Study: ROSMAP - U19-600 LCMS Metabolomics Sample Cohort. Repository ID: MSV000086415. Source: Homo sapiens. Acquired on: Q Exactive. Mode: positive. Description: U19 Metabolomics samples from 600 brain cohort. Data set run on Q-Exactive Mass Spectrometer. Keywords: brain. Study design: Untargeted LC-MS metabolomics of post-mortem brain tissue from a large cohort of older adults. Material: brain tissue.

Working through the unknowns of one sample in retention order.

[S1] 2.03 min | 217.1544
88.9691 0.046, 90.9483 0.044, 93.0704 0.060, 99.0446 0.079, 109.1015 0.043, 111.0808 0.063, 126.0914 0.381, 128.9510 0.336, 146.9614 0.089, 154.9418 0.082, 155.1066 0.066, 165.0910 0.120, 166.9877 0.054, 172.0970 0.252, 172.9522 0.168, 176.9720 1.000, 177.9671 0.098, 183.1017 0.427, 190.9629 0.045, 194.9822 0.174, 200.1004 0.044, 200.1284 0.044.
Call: Ion C10H21N2O3+, likely [M+NH4]+ of C10H17NO3; structure open. Much of the strong signal is not assigned to this ion.

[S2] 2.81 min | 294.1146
71.0862 0.255 C5H11+, 93.0704 0.263 C7H9+, 99.0445 0.334 C5H7O2+, 99.0809 0.520 C6H11O+, 107.0859 0.422 C8H11+, 122.0273 0.736 C3H8NO2S+, 123.0306 0.233, 124.0230 1.000, 125.0963 0.181 C8H13O+, 127.1119 0.245 C8H15O+, 135.0805 0.358 C9H11O+, 136.0839 0.192, 137.0459 0.782, 151.0389 0.202 C8H7O3+, 153.0911 0.365 C9H13O2+, 171.1016 0.469 C9H15O3+, 172.1048 0.351, 203.0738 0.161 C9H15O3S+ (loss of C4H6NNa), 204.0775 0.249, 205.0695 0.388 C12H13OS+ (loss of CH8NNaO2), 275.1137 0.179, 276.1068 0.181.
Call: Tentative composition C13H21NNaO3S+. Another ion of the same compound would help confirm this. (p = 0.53)

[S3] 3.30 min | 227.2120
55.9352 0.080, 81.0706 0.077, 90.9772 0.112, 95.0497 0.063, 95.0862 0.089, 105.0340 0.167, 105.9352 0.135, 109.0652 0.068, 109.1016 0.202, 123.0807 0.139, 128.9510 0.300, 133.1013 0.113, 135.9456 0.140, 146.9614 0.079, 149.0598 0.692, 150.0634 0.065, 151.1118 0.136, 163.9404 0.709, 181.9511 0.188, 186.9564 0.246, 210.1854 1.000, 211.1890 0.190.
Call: Tentative composition C13H27N2O+. This spectrum alone may not be enough to confirm it. Much of the strong signal is not assigned to this ion.

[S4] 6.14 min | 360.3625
58.0659 0.219 C3H8N+, 75.9267 0.019, 80.9484 0.084, 90.9772 0.065, 91.0548 0.494 C7H7+, 92.0582 0.033, 105.0339 0.029, 119.0856 0.043 C9H11+, 146.0025 0.021, 163.0754 0.123, 164.0791 0.028, 173.0334 0.021, 178.9060 0.020, 190.0104 0.021, 249.9487 0.022, 268.2998 0.233 C18H38N+ (loss of C7H8), 269.3032 0.068, 310.8026 0.023, 360.3625 1.000 C25H46N+ (precursor).
Call: The ion is C25H46N+. Class: Benzene and substituted derivatives. A better scan would help confirm this. (p = 0.98)

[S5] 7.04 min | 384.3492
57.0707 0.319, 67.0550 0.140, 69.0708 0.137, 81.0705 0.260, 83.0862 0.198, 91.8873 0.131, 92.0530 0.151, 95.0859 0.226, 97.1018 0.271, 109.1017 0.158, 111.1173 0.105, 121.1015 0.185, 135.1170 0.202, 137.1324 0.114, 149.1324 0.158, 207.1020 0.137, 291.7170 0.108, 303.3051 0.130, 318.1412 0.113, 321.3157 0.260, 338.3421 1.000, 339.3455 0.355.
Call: Small ions: 149.1324 C11H17+, 137.1324 C10H17+, 135.1170 C10H15+, 121.1015 C9H13+, 111.1173 C8H15+, 109.1017 C8H13+, 97.1018 C7H13+, 95.0859 C7H11+, 81.0705 C6H9+. Formula: undetermined. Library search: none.
